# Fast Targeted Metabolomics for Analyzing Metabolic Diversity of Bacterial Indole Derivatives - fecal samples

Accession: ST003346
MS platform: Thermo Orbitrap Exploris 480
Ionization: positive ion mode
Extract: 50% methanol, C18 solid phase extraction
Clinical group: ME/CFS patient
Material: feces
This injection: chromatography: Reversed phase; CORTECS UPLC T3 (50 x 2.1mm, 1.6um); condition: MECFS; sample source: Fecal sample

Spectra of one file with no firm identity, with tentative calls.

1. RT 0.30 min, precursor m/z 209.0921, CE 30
70.0656:28[C4H8N+] 101.0603:23[C5H9O2+] 109.0766:27[C6H9N2+] 121.0656:47[C8H9O+] 149.0607:83[C9H9O2+] 163.0762:63 177.0560:38 181.0979:23[C9H13N2O2+] 191.0711:39 209.0931:100[C10H13N2O3+ precursor]
Which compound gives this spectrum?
Ion C10H13N2O3+, likely [M+H]+ of C10H12N2O3; structure open.

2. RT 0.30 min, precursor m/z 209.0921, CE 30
70.0656:20[C4H8N+] 93.0706:21[C7H9+] 101.0605:18[C5H9O2+] 109.0767:26[C6H9N2+] 121.0654:33[C8H9O+] 149.0607:100[C9H9O2+] 163.0764:73 177.0558:39 191.0711:36 209.0929:82[C10H13N2O3+ precursor]
Identity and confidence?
Ion C10H13N2O3+, likely [M+H]+ of C10H12N2O3; structure open.

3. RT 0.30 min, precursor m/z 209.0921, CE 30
70.0656:18[C4H8N+] 105.0705:23[C8H9+] 109.0767:20[C6H9N2+] 121.0657:28[C8H9O+] 149.0607:100[C9H9O2+] 163.0761:54 177.0556:41 181.0980:25[C9H13N2O2+] 191.0720:35 209.0929:79[C10H13N2O3+ precursor]
Best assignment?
Ion C10H13N2O3+, likely [M+H]+ of C10H12N2O3; structure open.

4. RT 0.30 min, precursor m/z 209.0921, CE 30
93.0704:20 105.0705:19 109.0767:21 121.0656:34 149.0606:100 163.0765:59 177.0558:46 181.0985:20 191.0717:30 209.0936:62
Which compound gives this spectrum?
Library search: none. Tentative formulas, best first: C10H13N2O3+, score 0.86. The first would be C10H12N2O3 as [M+H]+. Under C10H13N2O3+: fragment formulas: 181.0985 C9H13N2O2+, 149.0606 C9H9O2+, 121.0656 C8H9O+, 109.0767 C6H9N2+, 105.0705 C8H9+, 93.0704 C7H9+. Neutral losses: CO to 181.0985.

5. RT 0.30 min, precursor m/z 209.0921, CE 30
93.0704:25[C7H9+] 105.0706:25[C8H9+] 121.0656:37[C8H9O+] 149.0607:100[C9H9O2+] 163.0764:70 177.0559:41 181.0982:23[C9H13N2O2+] 191.0709:34 191.0823:21[C10H11N2O2+] 209.0930:76[C10H13N2O3+ precursor]
What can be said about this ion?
Ion C10H13N2O3+, likely [M+H]+ of C10H12N2O3; structure open.

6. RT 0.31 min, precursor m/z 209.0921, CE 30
93.0705:31[C7H9+] 105.0707:23[C8H9+] 121.0658:29[C8H9O+] 135.0814:27[C9H11O+] 149.0607:100[C9H9O2+] 163.0760:67 177.0557:40 181.0986:27[C9H13N2O2+] 191.0711:38 209.0930:78[C10H13N2O3+ precursor]
Which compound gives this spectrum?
Ion C10H13N2O3+, likely [M+H]+ of C10H12N2O3; structure open.

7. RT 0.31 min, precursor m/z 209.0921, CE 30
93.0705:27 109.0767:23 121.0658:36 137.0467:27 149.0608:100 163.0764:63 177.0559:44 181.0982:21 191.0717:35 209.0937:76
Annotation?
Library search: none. Tentative formulas, best first: C10H13N2O3+, score 0.65. The first would be C10H12N2O3 as [M+H]+. Under C10H13N2O3+: fragment formulas: 181.0982 C9H13N2O2+, 149.0608 C9H9O2+, 121.0658 C8H9O+, 109.0767 C6H9N2+, 93.0705 C7H9+. Neutral losses: CO to 181.0982.

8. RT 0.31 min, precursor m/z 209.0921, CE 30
105.0706:22[C8H9+] 109.0768:23[C6H9N2+] 121.0657:28[C8H9O+] 123.0643:24 137.0468:39 149.0607:100[C9H9O2+] 163.0764:69 177.0557:45 191.0711:45 209.0929:83[C10H13N2O3+ precursor]
Which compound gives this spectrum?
Ion C10H13N2O3+, likely [M+H]+ of C10H12N2O3; structure open.

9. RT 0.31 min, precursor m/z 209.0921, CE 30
121.0657:38[C8H9O+] 123.0640:23 137.0467:47 149.0607:89[C9H9O2+] 150.0558:21[C8H8NO2+] 163.0764:75 177.0558:39 181.0981:29[C9H13N2O2+] 191.0710:36 209.0930:100[C10H13N2O3+ precursor]
Identity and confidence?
Ion C10H13N2O3+, likely [M+H]+ of C10H12N2O3; structure open.

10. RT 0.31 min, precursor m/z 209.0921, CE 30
93.0705:23[C7H9+] 121.0654:35[C8H9O+] 123.0640:27 137.0466:52 149.0606:100[C9H9O2+] 150.0560:24[C8H8NO2+] 163.0760:61 177.0557:43 191.0709:32 209.0930:98[C10H13N2O3+ precursor]
Which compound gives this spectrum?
Ion C10H13N2O3+, likely [M+H]+ of C10H12N2O3; structure open.

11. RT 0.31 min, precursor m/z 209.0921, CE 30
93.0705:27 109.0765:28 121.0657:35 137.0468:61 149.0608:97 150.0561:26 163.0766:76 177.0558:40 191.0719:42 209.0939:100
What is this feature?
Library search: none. No formula scored well. Low-mass fragments fit 137.0468 C5H5N4O+, 121.0657 C8H9O+, 109.0765 C6H9N2+, 93.0705 C7H9+.

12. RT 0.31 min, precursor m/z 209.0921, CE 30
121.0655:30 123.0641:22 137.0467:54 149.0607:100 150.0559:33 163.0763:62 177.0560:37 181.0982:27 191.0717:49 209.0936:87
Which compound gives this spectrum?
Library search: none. No formula scored well. Neutral losses: CO to 181.0982. Low-mass fragments fit 137.0467 C5H5N4O+, 121.0655 C8H9O+.

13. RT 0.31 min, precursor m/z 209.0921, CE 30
121.0657:23[C8H9O+] 123.0642:22 137.0468:38 149.0607:73[C9H9O2+] 150.0562:26[C8H8NO2+] 163.0761:55 177.0559:25 181.0982:24[C9H13N2O2+] 191.0711:34 209.0930:100[C10H13N2O3+ precursor]
Annotation?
Ion C10H13N2O3+, likely [M+H]+ of C10H12N2O3; structure open.

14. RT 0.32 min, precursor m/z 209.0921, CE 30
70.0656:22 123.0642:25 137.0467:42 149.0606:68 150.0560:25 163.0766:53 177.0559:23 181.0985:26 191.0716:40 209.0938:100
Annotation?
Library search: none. No formula scored well. Neutral losses: CO to 181.0985. Low-mass fragments fit 137.0467 C5H5N4O+, 70.0656 C4H8N+.

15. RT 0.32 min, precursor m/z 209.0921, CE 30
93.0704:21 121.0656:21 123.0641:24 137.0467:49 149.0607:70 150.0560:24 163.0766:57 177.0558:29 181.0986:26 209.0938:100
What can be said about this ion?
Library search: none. No formula scored well. Neutral losses: CO to 181.0986. Low-mass fragments fit 137.0467 C5H5N4O+, 121.0656 C8H9O+, 93.0704 C7H9+.

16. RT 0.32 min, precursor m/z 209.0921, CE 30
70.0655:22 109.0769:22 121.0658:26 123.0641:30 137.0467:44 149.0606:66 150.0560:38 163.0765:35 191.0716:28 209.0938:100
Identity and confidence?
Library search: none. No formula scored well. Low-mass fragments fit 137.0467 C5H5N4O+, 121.0658 C8H9O+, 109.0769 C6H9N2+, 70.0655 C4H8N+.

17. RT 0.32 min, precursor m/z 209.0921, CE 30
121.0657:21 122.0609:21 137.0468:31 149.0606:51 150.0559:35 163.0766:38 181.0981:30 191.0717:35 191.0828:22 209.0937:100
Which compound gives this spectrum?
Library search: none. No formula scored well. Neutral losses: H2O to 191.0828, CO to 181.0981. Low-mass fragments fit 137.0468 C5H5N4O+, 122.0609 C7H8NO+, 121.0657 C8H9O+.

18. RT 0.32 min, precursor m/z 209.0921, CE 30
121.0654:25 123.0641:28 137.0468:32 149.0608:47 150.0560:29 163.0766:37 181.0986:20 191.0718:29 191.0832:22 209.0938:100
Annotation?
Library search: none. No formula scored well. Neutral losses: H2O to 191.0832, CO to 181.0986. Low-mass fragments fit 137.0468 C5H5N4O+, 121.0654 C8H9O+.

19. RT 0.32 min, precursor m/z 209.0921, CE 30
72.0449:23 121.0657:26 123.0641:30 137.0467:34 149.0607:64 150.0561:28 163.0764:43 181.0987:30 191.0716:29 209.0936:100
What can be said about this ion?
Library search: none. No formula scored well. Neutral losses: CO to 181.0987. Low-mass fragments fit 137.0467 C5H5N4O+, 121.0657 C8H9O+, 72.0449 C3H6NO+.

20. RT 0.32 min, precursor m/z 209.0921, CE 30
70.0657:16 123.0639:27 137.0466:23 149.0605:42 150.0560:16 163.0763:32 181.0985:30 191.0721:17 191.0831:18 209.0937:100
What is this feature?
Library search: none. Tentative formulas, best first: C10H13N2O3+, score 0.85. The first would be C10H12N2O3 as [M+H]+. Under C10H13N2O3+: fragments: 191.0831 C10H11N2O2+, 181.0985 C9H13N2O2+, 150.0560 C8H8NO2+, 149.0605 C9H9O2+, 70.0657 C4H8N+. Neutral losses: H2O to 191.0831, CO to 181.0985.

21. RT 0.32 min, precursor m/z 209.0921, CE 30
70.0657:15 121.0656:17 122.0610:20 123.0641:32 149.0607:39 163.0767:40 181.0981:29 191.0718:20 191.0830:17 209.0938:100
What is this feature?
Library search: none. No formula scored well. Neutral losses: H2O to 191.0830, CO to 181.0981. Low-mass fragments fit 122.0610 C7H8NO+, 121.0656 C8H9O+, 70.0657 C4H8N+.

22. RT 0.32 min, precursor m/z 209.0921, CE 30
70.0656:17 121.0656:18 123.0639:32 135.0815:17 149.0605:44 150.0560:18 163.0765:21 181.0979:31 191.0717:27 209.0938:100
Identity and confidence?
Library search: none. No formula scored well. Neutral losses: CO to 181.0979. Low-mass fragments fit 135.0815 C9H11O+, 121.0656 C8H9O+, 70.0656 C4H8N+.

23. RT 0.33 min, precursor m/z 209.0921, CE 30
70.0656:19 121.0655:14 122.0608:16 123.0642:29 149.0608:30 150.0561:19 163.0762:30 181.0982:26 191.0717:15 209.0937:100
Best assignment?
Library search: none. No formula scored well. Neutral losses: CO to 181.0982. Low-mass fragments fit 122.0608 C7H8NO+, 121.0655 C8H9O+, 70.0656 C4H8N+.

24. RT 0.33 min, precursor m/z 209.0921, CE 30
72.0448:22[C3H6NO+] 109.0767:21[C6H9N2+] 122.0609:21[C7H8NO+] 123.0641:41 149.0607:37[C9H9O2+] 163.0766:36 181.0985:33[C9H13N2O2+] 191.0718:21 191.0831:21[C10H11N2O2+] 209.0936:100[C10H13N2O3+ precursor]
Which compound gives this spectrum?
Ion C10H13N2O3+, likely [M+H]+ of C10H12N2O3; structure open.

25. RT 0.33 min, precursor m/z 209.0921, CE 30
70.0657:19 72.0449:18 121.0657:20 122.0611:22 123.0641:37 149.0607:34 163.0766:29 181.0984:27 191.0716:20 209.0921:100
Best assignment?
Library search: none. No formula scored well. Neutral losses: CO to 181.0984. Low-mass fragments fit 122.0611 C7H8NO+, 121.0657 C8H9O+, 72.0449 C3H6NO+, 70.0657 C4H8N+.

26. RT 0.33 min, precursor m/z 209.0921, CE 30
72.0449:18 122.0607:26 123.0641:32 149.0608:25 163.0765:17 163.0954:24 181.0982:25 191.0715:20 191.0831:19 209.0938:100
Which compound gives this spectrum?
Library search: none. No formula scored well. Neutral losses: H2O to 191.0831, CO to 181.0982. Low-mass fragments fit 122.0607 C7H8NO+, 72.0449 C3H6NO+.

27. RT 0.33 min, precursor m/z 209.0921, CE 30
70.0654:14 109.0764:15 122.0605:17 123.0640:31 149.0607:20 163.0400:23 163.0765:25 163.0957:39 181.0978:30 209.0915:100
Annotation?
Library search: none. No formula scored well. Neutral losses: CO to 181.0978. Low-mass fragments fit 122.0605 C7H8NO+, 109.0764 C6H9N2+, 70.0654 C4H8N+.

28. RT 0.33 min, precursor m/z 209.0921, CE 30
72.0449:21[C3H6NO+] 122.0607:25[C7H8NO+] 123.0640:32 149.0606:25[C9H9O2+] 163.0401:18[C9H7O3+] 163.0766:19 163.0961:44 181.0985:29[C9H13N2O2+] 191.0716:18 209.0937:100[C10H13N2O3+ precursor]
What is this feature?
Tentative composition C10H13N2O3+.
Ranked candidates for C10H12N2O3 [M+H]+: Allobarbital, C=CCC1(CC=C)C(=O)NC(=O)NC1=O: 0.10; none of these: 0.90

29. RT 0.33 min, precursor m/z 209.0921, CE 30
70.0656:23[C4H8N+] 72.0449:20[C3H6NO+] 122.0607:24[C7H8NO+] 123.0641:36 125.0356:16[C5H5N2O2+] 149.0607:21[C9H9O2+] 163.0767:22 163.0956:74 181.0978:26[C9H13N2O2+] 209.0934:100[C10H13N2O3+ precursor]
Which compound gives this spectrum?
Tentative composition C10H13N2O3+.

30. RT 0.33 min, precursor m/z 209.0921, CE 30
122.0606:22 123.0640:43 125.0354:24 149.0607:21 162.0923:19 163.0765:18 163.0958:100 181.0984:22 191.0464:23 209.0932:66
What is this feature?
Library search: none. No formula scored well. Neutral losses: CO to 181.0984. Low-mass fragments fit 125.0354 C5H5N2O2+, 122.0606 C7H8NO+.

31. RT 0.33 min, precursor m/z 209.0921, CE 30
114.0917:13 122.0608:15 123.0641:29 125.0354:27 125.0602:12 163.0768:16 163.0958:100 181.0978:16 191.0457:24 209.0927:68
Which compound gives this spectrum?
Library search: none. No formula scored well. Neutral losses: CO to 181.0978. Low-mass fragments fit 125.0602 C7H9O2+, 125.0354 C5H5N2O2+, 122.0608 C7H8NO+, 114.0917 C6H12NO+.

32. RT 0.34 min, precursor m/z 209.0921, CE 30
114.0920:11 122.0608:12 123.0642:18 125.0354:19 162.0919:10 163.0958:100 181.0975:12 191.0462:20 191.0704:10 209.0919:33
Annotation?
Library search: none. No formula scored well. Neutral losses: CO to 181.0975. Low-mass fragments fit 162.0919 C10H12NO+, 125.0354 C5H5N2O2+, 122.0608 C7H8NO+, 114.0920 C6H12NO+.

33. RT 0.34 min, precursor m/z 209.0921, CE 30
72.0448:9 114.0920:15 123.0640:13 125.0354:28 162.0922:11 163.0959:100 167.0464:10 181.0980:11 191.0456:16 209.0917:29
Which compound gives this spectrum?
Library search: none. No formula scored well. Neutral losses: CO to 181.0980, C3H6 to 167.0464. Low-mass fragments fit 125.0354 C5H5N2O2+, 114.0920 C6H12NO+, 72.0448 C3H6NO+.

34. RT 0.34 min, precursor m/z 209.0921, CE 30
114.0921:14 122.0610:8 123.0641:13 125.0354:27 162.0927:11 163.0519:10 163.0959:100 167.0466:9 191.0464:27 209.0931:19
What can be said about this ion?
Tentative composition C10H13N2O3+. A better scan would help confirm this.
